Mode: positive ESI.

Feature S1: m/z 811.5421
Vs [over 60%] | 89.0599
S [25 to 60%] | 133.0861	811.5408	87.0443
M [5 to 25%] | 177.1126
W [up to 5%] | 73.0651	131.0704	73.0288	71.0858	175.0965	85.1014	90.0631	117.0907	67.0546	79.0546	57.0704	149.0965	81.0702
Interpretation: Ion formula probably C39H80NaO15+. This ion alone may not settle the call. RT = 396 s.
Fragment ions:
  73.0288: C3H5O2+
  73.0651: C4H9O+
  87.0443: C4H7O2+
  89.0599: C4H9O2+
  131.0704: C6H11O3+
  811.5408: precursor

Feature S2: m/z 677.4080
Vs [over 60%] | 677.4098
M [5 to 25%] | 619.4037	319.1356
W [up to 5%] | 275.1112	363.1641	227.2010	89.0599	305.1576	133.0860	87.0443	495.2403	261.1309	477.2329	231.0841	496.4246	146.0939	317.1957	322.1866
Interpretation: Likely CCCCCCCCCCCC(=O)OCCOCCOCCOCCOCCOCCOCCOCCOCCOCC(=O)O or a close isomer (C32H62O13, [M+Na]+). RT = 405 s.
Ranked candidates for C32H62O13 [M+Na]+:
  0.72 CCCCCCCCCCCC(=O)OCCOCCOCCOCCOCCOCCOCCOCCOCCOCC(=O)O
  0.28 not listed
Fragment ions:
  87.0443: C4H7O2+
  89.0599: C4H9O2+
  227.2010: C14H27O2+
  231.0841: C8H16NaO6+
  261.1309: C10H22NaO6+
  275.1112: C10H20NaO7+
  305.1576: C12H26NaO7+
  317.1957: C16H29O6+
  319.1356: C12H24NaO8+
  477.2329: C20H38NaO11+
  495.2403: C20H40NaO12+
  677.4098: precursor

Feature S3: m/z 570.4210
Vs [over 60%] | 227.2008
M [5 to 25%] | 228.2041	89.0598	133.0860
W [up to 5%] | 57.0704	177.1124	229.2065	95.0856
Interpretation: Likely CCCCCCCCCCCC(=O)OCCOCCOCCOCCOCCOCCOCCOCCO or a close isomer (C28H56O10, [M+NH4]+). Likely class: Fatty Acyls. RT = 406 s.
Ranked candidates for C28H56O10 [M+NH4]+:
  0.76 CCCCCCCCCCCC(=O)OCCOCCOCCOCCOCCOCCOCCOCCO
  0.24 not listed
Fragment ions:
  89.0598: C4H9O2+
  227.2008: C14H27O2+

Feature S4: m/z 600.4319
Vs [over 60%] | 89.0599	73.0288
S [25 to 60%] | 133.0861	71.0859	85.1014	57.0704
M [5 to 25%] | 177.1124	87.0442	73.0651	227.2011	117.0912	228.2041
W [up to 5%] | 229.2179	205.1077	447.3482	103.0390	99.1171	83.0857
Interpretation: Likely formula C29H58O11 ([M+NH4]+, ion C29H62NO11+). A better scan would help confirm this. RT = 411 s.
Ranked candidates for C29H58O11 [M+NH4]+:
  0.30 CCCCCCCCCCOCCOCCOCCOCCOCCOCCOCCOCCOCCC(=O)O
  0.06 CCCCCCCCCCOCCOCCOCCOCCOCCOCCOCCOCCOCC(=O)OC
  0.64 not listed
Fragment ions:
  57.0704: C4H9+
  71.0859: C5H11+
  73.0288: C3H5O2+
  73.0651: C4H9O+
  85.1014: C6H13+
  87.0442: C4H7O2+
  89.0599: C4H9O2+
  117.0912: C6H13O2+
  205.1077: C9H17O5+
  227.2011: C14H27O2+

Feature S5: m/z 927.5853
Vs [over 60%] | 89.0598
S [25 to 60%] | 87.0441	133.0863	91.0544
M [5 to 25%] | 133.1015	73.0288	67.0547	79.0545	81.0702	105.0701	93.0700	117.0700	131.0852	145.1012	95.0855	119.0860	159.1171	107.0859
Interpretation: Small ions: 159.1171 C12H15+, 145.1012 C11H13+, 131.0852 C10H11+, 119.0860 C9H11+, 117.0700 C9H9+, 107.0859 C8H11+, 105.0701 C8H9+, 95.0855 C7H11+, 93.0700 C7H9+, 91.0544 C7H7+, 89.0598 C4H9O2+, 87.0441 C4H7O2+, 81.0702 C6H9+, 79.0545 C6H7+, 73.0288 C3H5O2+, 67.0547 C5H7+. RT = 421 s

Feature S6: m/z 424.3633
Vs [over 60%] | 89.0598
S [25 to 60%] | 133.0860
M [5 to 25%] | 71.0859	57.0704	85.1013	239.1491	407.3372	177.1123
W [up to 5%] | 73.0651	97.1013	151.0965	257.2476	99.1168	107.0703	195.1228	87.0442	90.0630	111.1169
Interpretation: Tentatively Laureth-5, CCCCCCCCCCCCOCCOCCOCCOCCOCCO or a related isomer (C22H46O6, [M+NH4]+). Likely class: Organooxygen compounds. RT = 428 s.
Ranked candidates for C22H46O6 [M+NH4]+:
  0.69 Laureth-5, CCCCCCCCCCCCOCCOCCOCCOCCOCCO
  0.07 CCCCCC(C)CCCCCOCCOCCOCCOCCOCCO
  0.06 CCCCCCCCC(C)CCOCCOCCOCCOCCOCCO
  0.03 CCCCCCC(C)CCCCOCCOCCOCCOCCOCCO
  0.15 not listed
Fragment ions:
  57.0704: C4H9+
  71.0859: C5H11+
  73.0651: C4H9O+
  85.1013: C6H13+
  239.1491: C10H23O6+
  407.3372: C22H47O6+ (loss of NH3)

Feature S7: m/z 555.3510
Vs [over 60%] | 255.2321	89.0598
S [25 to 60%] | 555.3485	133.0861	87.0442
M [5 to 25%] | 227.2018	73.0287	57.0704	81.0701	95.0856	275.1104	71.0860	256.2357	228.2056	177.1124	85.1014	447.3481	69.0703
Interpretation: Tentative formulas, best first: C30H51O9+ 0.26; C28H52NaO9+ 0.18. Small ions: 95.0856 C7H11+, 89.0598 C4H9O2+, 87.0442 C4H7O2+, 85.1014 C6H13+, 81.0701 C6H9+, 73.0287 C3H5O2+, 71.0860 C5H11+, 69.0703 C5H9+, 57.0704 C4H9+. RT = 431 s

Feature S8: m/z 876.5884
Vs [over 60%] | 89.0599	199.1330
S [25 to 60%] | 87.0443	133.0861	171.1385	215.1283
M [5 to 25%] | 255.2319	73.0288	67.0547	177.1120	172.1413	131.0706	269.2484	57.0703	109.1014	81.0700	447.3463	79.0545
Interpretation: Small ions: 171.1385 C10H19O2+, 131.0706 C6H11O3+, 109.1014 C8H13+, 89.0599 C4H9O2+, 87.0443 C4H7O2+, 81.0700 C6H9+, 79.0545 C6H7+, 73.0288 C3H5O2+, 67.0547 C5H7+, 57.0703 C4H9+. RT = 452 s

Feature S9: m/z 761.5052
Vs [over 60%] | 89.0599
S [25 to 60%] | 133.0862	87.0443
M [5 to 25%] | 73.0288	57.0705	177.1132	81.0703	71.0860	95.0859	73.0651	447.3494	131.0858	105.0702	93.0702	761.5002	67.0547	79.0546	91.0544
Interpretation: Small ions: 131.0858 C10H11+, 105.0702 C8H9+, 95.0859 C7H11+, 93.0702 C7H9+, 91.0544 C7H7+, 89.0599 C4H9O2+, 87.0443 C4H7O2+, 81.0703 C6H9+, 79.0546 C6H7+, 73.0651 C4H9O+, 73.0288 C3H5O2+, 71.0860 C5H11+, 67.0547 C5H7+, 57.0705 C4H9+. RT = 454 s

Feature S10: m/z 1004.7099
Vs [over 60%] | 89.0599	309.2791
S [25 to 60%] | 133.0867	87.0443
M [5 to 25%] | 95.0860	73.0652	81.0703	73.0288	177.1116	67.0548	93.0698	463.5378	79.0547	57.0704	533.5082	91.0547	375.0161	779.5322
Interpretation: Small ions: 95.0860 C7H11+, 93.0698 C7H9+, 91.0547 C7H7+, 89.0599 C4H9O2+, 87.0443 C4H7O2+, 81.0703 C6H9+, 79.0547 C6H7+, 73.0652 C4H9O+, 73.0288 C3H5O2+, 67.0548 C5H7+, 57.0704 C4H9+. RT = 487 s

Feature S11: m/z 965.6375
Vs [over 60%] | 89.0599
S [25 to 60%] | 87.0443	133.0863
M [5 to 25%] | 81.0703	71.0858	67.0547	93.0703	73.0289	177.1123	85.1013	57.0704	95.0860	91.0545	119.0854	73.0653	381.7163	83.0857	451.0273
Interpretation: Small ions: 119.0854 C9H11+, 95.0860 C7H11+, 93.0703 C7H9+, 91.0545 C7H7+, 89.0599 C4H9O2+, 87.0443 C4H7O2+, 85.1013 C6H13+, 83.0857 C6H11+, 81.0703 C6H9+, 73.0653 C4H9O+, 73.0289 C3H5O2+, 71.0858 C5H11+, 67.0547 C5H7+, 57.0704 C4H9+. RT = 488 s

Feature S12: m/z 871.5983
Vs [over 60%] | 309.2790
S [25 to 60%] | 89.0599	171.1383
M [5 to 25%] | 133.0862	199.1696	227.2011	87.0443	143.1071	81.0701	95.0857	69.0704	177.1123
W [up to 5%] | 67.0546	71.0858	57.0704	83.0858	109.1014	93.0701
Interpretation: Ion formula probably C44H87O16+. This ion alone may not settle the call. RT = 489 s.
Fragment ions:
  57.0704: C4H9+
  67.0546: C5H7+
  69.0704: C5H9+
  71.0858: C5H11+
  81.0701: C6H9+
  83.0858: C6H11+
  87.0443: C4H7O2+
  89.0599: C4H9O2+
  95.0857: C7H11+
  143.1071: C8H15O2+
  171.1383: C10H19O2+
  199.1696: C12H23O2+
  227.2011: C14H27O2+
  309.2790: C20H37O2+

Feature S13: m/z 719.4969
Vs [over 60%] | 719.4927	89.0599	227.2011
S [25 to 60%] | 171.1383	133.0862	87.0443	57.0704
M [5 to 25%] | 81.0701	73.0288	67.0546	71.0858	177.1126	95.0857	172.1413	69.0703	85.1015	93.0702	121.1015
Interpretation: Tentative formulas, best first: C38H71O12+ 0.15. Small ions: 171.1383 C10H19O2+, 121.1015 C9H13+, 95.0857 C7H11+, 93.0702 C7H9+, 89.0599 C4H9O2+, 87.0443 C4H7O2+, 85.1015 C6H13+, 81.0701 C6H9+, 73.0288 C3H5O2+, 71.0858 C5H11+, 69.0703 C5H9+, 67.0546 C5H7+, 57.0704 C4H9+. RT = 495 s

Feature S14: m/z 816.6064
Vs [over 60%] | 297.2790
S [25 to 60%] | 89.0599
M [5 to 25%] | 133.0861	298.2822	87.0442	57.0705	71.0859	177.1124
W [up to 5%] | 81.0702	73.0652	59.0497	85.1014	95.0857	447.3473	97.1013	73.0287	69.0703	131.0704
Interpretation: Likely formula C41H82O14 ([M+NH4]+, ion C41H86NO14+). RT = 505 s.
Ranked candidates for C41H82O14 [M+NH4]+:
  0.13 CCCCCCCCCCCCCCCCC(=O)OCCOCCOCCOCCOCCOCCOCCOCCOCCOCCOCCOCCO (in silico)
  0.87 not listed
Fragment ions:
  57.0705: C4H9+
  71.0859: C5H11+
  87.0442: C4H7O2+
  89.0599: C4H9O2+
  297.2790: C19H37O2+

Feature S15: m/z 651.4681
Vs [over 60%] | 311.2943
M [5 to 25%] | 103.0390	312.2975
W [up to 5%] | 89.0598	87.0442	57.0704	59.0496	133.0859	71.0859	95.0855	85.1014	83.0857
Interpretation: Tentatively CCCCCCCCCCCCCCCCCC(=O)OCCOCCOCCOCCOCCOCCOCCOCC(=O)O or a related isomer (C34H66O11, [M+H]+). RT = 525 s.
Ranked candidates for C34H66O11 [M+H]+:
  0.64 CCCCCCCCCCCCCCCCCC(=O)OCCOCCOCCOCCOCCOCCOCCOCC(=O)O
  0.36 not listed
Fragment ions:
  103.0390: C4H7O3+
  311.2943: C20H39O2+

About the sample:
MS platform: Q Exactive
Study design: Study assesses how swabs used for collecting fecal samples affect LC-MS metabolomics. Swab types S1, S2 and S3 were extracted with water, ethanol or methanol at different concentrations, alongside swab-free blanks and fecal dilution series.
Run details: run type: blank; method: C18 RP-UHPLC Q Exactive positive
Project: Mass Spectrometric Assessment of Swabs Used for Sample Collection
Keywords: Swab, metabolomics, GNPS, feces
